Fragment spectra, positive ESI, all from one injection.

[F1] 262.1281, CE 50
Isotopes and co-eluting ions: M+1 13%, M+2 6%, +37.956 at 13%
* 60.0810 -> 947 [C3H10N+]
* 64.5645 -> 897
* 68.3905 -> 1002
* 72.6344 -> 965
* 85.0282 -> 10000 [C4H5O2+]
* 95.7693 -> 897
* 105.7524 -> 941
* 125.6726 -> 1005
* 137.5574 -> 961
* 262.1286 -> 1774 [C11H20NO6+ precursor]
Call: The ion is C11H20NO6+. Estimated probability 0.91. Elutes at 7.7 min.

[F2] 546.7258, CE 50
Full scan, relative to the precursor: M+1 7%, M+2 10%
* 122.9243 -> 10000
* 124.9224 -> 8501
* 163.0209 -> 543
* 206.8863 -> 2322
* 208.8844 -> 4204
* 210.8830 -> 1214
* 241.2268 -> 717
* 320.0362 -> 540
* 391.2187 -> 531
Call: Likely inorganic or metal-containing ion. A better scan would help confirm this. Estimated probability 0.78. Elutes at 7.7 min.

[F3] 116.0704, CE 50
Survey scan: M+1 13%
* 48.1078 -> 397
* 66.6405 -> 343
* 68.6799 -> 305
* 70.0650 -> 10000 [C4H8N+]
* 85.3524 -> 380
* 116.0704 -> 2527 [C5H10NO2+ precursor]
Call: Likely formula C5H9NO2 ([M+H]+, ion C5H10NO2+). A better scan would help confirm this. Estimated probability 0.78. Elutes at 7.7 min.
Possible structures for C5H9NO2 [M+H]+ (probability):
- Proline, O=C(O)C1CCCN1: 33%
- other: 67%

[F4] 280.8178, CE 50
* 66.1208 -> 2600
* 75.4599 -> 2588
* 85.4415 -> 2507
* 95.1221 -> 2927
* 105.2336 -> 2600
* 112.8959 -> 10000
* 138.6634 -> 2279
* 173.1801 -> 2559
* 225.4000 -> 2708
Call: Likely inorganic or metal-containing ion. A better scan would help confirm this. Estimated probability 0.78. Elutes at 7.7 min.

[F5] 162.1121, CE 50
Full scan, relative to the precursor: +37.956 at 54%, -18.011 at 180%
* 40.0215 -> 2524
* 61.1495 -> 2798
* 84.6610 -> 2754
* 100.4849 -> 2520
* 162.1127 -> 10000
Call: The ion is C7H16NO3+. A better scan would help confirm this. Much of the strong signal is not assigned to this ion. Elutes at 7.7 min.

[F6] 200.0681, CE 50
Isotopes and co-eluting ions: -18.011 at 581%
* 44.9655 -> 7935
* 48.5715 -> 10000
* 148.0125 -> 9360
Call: Tentative composition C7H15KNO3+. Another ion of the same compound would help confirm this. Much of the strong signal is not assigned to this ion. Elutes at 7.7 min.

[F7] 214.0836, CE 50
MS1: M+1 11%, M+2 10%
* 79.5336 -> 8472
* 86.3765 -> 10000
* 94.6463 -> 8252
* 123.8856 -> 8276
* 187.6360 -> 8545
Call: The ion is C8H17KNO3+. Another ion of the same compound would help confirm this. Much of the strong signal is not assigned to this ion. Elutes at 7.7 min.

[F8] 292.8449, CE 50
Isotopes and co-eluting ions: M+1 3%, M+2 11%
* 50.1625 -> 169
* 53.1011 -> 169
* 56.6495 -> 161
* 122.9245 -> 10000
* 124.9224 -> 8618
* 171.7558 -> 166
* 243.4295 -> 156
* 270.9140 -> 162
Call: Likely inorganic or metal-containing ion. A better scan would help confirm this. Estimated probability 0.78. Elutes at 7.7 min.

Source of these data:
Sample origin: Homo sapiens (uninfected)
Instrument: Thermo Orbitrap Exploris 240
Health: uninfected
Material: red blood cells
Time: 12 h
Treatment: vehicle (DMSO)
Sample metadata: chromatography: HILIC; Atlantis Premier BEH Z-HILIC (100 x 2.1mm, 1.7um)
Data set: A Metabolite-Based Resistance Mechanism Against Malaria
